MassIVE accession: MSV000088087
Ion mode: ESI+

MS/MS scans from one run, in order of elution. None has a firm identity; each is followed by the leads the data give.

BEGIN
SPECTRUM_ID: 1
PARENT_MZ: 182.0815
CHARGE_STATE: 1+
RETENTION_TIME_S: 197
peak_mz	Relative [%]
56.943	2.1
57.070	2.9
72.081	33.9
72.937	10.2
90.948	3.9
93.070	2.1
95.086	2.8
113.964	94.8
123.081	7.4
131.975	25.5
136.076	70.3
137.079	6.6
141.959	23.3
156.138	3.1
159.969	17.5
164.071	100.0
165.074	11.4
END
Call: Ion formula probably C9H12NO3+.

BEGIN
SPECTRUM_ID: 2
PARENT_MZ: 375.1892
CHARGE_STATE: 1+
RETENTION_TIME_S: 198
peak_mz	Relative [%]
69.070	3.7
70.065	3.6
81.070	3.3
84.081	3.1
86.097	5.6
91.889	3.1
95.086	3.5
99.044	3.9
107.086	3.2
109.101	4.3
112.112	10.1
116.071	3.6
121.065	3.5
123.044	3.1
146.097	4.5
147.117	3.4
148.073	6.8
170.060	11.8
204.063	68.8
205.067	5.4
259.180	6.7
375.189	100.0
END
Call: Ion formula probably C18H28N2NaO5+. This ion alone may not settle the call.
Peak assignments: 375.189 C18H28N2NaO5+ precursor; 259.180 C16H23N2O+; 204.063 C9H11NNaO3+; 170.060 C11H8NO+; 148.073 C7H11NNaO+; 147.117 C11H15+; 146.097 C10H12N+; 123.044 C7H7O2+; 121.065 C8H9O+; 116.071 C5H10NO2+; 112.112 C7H14N+; 109.101 C8H13+; 107.086 C8H11+; 99.044 C5H7O2+; 95.086 C7H11+; 86.097 C5H12N+; 84.081 C5H10N+; 81.070 C6H9+; 70.065 C4H8N+; 69.070 C5H9+

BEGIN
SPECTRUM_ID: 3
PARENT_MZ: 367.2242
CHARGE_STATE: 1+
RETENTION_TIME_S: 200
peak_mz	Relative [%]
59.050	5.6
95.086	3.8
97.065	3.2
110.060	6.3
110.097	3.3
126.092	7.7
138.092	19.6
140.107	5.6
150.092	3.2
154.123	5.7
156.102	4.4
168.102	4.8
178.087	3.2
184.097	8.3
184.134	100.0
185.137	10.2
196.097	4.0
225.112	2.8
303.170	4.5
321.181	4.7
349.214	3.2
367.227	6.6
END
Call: Small ions: 154.123 C9H16NO+, 140.107 C8H14NO+, 138.092 C8H12NO+, 126.092 C7H12NO+, 110.060 C6H8NO+, 59.050 C3H7O+.

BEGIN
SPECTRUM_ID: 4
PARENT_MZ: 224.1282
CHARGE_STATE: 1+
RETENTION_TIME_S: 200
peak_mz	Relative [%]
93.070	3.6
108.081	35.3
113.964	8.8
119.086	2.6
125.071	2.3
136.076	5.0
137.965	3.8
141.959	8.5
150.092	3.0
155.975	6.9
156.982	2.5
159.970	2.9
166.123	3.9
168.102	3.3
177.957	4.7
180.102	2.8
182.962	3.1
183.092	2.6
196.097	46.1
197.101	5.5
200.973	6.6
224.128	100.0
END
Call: Ion formula probably C12H18NO3+.
Peak assignments: 224.128 C12H18NO3+ precursor; 196.097 C10H14NO3+ (C2H4 lost); 180.102 C10H14NO2+ (C2H4O lost); 168.102 C9H14NO2+ (C3H4O lost); 166.123 C10H16NO+ (C2H2O2 lost); 150.092 C9H12NO+ (C3H6O2 lost); 136.076 C8H10NO+ (C4H8O2 lost); 119.086 C9H11+; 108.081 C7H10N+; 93.070 C7H9+

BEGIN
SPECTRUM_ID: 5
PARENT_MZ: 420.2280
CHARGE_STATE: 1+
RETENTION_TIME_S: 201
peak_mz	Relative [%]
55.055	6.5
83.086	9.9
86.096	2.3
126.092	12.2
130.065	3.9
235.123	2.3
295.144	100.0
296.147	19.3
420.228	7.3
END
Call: Ion formula probably C25H30N3O3+.
Peak assignments: 420.228 C25H30N3O3+ precursor; 295.144 C18H19N2O2+; 126.092 C7H12NO+; 83.086 C6H11+; 55.055 C4H7+

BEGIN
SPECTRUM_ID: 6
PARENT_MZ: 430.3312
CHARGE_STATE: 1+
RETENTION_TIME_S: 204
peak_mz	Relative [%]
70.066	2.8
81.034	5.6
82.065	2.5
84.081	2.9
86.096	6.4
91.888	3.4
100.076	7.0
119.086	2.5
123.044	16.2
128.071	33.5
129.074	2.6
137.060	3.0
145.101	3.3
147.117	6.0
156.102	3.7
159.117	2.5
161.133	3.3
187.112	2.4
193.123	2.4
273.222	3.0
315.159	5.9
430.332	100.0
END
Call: Ion formula probably C27H44NO3+.
Peak assignments: 430.332 C27H44NO3+ precursor; 273.222 C19H29O+; 193.123 C12H17O2+; 187.112 C13H15O+; 161.133 C12H17+; 159.117 C12H15+; 156.102 C8H14NO2+; 147.117 C11H15+; 145.101 C11H13+; 137.060 C8H9O2+; 128.071 C6H10NO2+; 123.044 C7H7O2+; 119.086 C9H11+; 100.076 C5H10NO+; 86.096 C5H12N+; 84.081 C5H10N+; 82.065 C5H8N+; 81.034 C5H5O+; 70.066 C4H8N+

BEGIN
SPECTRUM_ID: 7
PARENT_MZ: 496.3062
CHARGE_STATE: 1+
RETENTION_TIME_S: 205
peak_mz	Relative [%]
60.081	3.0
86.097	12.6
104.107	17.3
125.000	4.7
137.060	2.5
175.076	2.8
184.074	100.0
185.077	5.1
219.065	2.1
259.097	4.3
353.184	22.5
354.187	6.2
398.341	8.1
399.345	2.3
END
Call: Small ions: 104.107 C5H14NO+, 86.097 C5H12N+. Often a marker: 104.107 (choline); isomers are possible.

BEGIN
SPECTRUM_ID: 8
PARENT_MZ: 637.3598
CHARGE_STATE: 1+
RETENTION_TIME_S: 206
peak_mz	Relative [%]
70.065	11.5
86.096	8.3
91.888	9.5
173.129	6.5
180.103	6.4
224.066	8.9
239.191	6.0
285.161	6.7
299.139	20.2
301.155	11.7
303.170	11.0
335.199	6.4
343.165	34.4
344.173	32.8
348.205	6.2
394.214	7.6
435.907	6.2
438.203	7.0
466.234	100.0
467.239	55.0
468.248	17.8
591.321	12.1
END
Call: Ion formula probably C35H49N4O7+.
Peak assignments: 466.234 C26H32N3O5+; 438.203 C24H28N3O5+; 394.214 C23H28N3O3+; 344.173 C19H24N2O4+•; 343.165 C19H23N2O4+; 303.170 C17H23N2O3+; 301.155 C17H21N2O3+; 299.139 C17H19N2O3+; 285.161 C17H21N2O2+; 180.103 C10H14NO2+; 173.129 C8H17N2O2+; 86.096 C5H12N+; 70.065 C4H8N+
